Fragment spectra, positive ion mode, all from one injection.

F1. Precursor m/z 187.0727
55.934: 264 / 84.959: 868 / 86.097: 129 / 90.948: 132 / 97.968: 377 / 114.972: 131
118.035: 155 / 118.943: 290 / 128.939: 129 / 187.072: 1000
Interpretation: No confident match or formula. tR 5.2 min.

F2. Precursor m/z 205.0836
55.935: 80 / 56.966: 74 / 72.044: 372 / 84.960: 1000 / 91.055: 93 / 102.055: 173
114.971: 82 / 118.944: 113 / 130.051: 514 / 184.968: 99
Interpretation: Fragments with one fitting formula: 130.051 C5H8NO3+, 102.055 C4H8NO2+, 91.055 C7H7+, 72.044 C3H6NO+. tR 5.2 min.

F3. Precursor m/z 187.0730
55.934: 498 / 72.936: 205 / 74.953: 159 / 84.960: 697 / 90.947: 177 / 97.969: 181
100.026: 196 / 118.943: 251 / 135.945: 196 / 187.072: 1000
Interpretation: No annotation. tR 5.2 min.

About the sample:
Instrument: maXis
Study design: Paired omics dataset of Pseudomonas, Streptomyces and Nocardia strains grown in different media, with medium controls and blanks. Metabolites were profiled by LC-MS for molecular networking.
Sample metadata: run type: blank
Project: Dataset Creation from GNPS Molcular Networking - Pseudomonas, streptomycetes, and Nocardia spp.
